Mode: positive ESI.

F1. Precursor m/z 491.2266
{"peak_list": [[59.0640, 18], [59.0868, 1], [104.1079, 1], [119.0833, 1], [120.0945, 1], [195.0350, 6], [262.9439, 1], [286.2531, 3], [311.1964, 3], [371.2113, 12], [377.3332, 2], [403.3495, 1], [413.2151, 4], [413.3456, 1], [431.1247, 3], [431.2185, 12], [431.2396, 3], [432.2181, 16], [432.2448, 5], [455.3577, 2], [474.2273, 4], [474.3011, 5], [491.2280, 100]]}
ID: Small ions: 104.1079 C5H14NO+, 59.0868 C4H11+. Eluted at 1.1 min.

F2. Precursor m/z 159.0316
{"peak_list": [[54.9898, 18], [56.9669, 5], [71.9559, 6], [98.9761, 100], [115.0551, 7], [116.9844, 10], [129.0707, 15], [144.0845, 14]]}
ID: Likely inorganic or metal-containing ion. Eluted at 1.2 min.

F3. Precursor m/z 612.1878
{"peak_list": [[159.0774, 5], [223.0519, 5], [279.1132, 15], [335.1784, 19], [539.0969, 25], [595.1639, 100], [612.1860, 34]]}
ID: Losses from the precursor: NH3 to 595.1639. Formula candidates: C22H34N3O17+, score 0.66. If C22H34N3O17+: fragments: 595.1639 C22H31N2O17+, 539.0969 C18H23N2O17+, 335.1784 C21H23N2O2+, 279.1132 C17H15N2O2+, 223.0519 C13H7N2O2+, 159.0774 C6H11N2O3+. Eluted at 1.3 min.

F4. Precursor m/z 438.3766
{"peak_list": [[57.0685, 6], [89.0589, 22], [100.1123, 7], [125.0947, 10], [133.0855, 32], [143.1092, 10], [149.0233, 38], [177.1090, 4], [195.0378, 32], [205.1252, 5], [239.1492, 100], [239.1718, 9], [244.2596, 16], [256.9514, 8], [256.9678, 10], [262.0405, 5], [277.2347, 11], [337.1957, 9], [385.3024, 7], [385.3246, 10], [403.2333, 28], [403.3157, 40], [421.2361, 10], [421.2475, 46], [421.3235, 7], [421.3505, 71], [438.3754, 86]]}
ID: Best ion formula, uncertain: C23H52NO6+. This spectrum alone may not be enough to confirm it. Eluted at 1.3 min.

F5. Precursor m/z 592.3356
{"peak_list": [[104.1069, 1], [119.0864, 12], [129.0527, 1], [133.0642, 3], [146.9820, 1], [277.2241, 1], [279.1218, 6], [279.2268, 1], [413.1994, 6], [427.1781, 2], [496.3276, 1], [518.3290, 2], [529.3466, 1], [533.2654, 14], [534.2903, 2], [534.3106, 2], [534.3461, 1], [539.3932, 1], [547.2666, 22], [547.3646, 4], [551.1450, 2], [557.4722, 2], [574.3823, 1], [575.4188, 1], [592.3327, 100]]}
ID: Losses from the precursor: C3H9N to 533.2654. Small ions: 119.0864 C9H11+. Eluted at 1.6 min.

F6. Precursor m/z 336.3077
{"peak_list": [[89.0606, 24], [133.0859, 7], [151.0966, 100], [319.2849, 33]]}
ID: [M+NH4]+ of C18H38O4; probably Triethylene Glycol Monododecyl Ether, CCCCCCCCCCCCOCCOCCOCCO or a near isomer. Class: Organooxygen compounds. Eluted at 1.9 min.
Possible structures for C18H38O4 [M+NH4]+ (probability): Triethylene Glycol Monododecyl Ether, CCCCCCCCCCCCOCCOCCOCCO (80%); 2-[2-[2-(10-methylundecoxy)ethoxy]ethoxy]ethanol, CC(C)CCCCCCCCCOCCOCCOCCO (3%); something else (17%)
Fragment ions: 151.0966 C6H15O4+ loss of C12H27N; 319.2849 C18H39O4+ loss of NH3

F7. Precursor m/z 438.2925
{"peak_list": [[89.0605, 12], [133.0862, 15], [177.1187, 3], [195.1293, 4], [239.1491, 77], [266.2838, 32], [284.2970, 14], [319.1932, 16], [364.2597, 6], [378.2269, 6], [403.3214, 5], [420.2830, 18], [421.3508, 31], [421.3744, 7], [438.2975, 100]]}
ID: Losses from the precursor: H2O to 420.2830. Small ions: 89.0605 C4H9O2+. Eluted at 2.1 min.

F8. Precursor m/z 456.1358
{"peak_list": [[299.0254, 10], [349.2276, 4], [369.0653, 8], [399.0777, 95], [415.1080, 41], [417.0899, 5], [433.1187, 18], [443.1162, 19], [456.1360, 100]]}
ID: Formula candidates: C16H26NO14+, score 0.33. Eluted at 2.1 min.

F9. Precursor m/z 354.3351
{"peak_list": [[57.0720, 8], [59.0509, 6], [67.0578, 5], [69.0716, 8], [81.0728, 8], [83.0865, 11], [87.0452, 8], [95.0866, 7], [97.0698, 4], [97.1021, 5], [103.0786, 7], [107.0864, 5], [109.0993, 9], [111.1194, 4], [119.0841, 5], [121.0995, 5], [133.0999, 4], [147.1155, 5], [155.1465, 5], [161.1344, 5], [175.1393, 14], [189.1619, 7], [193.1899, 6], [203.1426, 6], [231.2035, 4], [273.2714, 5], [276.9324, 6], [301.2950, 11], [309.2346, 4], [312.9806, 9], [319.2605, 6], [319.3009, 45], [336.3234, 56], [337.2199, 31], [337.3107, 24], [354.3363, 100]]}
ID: Losses from the precursor: NH3 to 337.3107, H2O + NH3 to 319.3009. Small ions: 107.0864 C8H11+, 97.1021 C7H13+, 95.0866 C7H11+, 87.0452 C4H7O2+, 83.0865 C6H11+. Eluted at 2.8 min.

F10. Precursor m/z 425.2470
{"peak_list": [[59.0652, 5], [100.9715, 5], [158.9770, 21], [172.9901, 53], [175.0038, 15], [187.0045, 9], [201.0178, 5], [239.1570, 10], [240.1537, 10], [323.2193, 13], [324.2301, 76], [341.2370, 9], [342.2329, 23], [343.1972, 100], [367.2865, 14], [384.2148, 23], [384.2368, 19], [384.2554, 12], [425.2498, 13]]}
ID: Formula candidates: C22H37N2O4S+, score 0.11. Eluted at 3.3 min.

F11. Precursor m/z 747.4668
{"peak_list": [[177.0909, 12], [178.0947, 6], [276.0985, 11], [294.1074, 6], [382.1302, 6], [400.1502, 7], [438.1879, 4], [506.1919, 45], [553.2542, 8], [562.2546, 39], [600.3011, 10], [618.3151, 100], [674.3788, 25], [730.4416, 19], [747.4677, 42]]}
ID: Losses from the precursor: NH3 to 730.4416. Formula candidates: C43H63N4O7+, score 0.17. Eluted at 3.6 min.

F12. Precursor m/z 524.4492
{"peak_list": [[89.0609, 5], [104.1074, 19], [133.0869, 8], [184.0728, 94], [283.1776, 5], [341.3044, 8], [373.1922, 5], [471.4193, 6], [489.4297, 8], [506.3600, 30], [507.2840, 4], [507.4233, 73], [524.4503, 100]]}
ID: Losses from the precursor: NH3 to 507.4233. Small ions: 104.1074 C5H14NO+, 89.0609 C4H9O2+. Eluted at 3.6 min.

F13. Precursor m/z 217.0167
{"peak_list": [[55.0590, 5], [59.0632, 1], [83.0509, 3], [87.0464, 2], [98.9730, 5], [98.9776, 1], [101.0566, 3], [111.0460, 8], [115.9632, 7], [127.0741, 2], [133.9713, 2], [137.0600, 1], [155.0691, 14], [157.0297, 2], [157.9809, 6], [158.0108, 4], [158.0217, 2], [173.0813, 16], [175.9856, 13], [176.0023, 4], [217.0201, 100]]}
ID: Likely inorganic or metal-containing ion. This scan alone may not settle the call. Eluted at 5.1 min.

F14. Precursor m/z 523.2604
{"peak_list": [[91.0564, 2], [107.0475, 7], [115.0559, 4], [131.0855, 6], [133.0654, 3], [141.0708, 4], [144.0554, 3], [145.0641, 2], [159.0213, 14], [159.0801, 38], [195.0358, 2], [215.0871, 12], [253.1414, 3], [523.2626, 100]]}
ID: Small ions: 141.0708 C11H9+, 115.0559 C9H7+. Eluted at 5.4 min.

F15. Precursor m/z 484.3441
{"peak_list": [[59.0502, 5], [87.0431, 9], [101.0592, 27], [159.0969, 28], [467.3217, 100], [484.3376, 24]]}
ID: Small ions: 87.0431 C4H7O2+. Formula candidates: C27H50NO4S+, score 0.21. Eluted at 5.6 min.

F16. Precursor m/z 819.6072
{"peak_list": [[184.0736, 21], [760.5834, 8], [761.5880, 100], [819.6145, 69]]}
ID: Likely the lipid PC O-40:7 (C48H84NO7P, [M+H]+). What was isolated is the M+1 isotope of that ion. Eluted at 6.8 min.

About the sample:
Species: Homo sapiens
Treatment: aromatase inhibitor therapy
Material: serum
Clinical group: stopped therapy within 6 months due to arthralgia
Time: 3 months
Method: positive mode
Study: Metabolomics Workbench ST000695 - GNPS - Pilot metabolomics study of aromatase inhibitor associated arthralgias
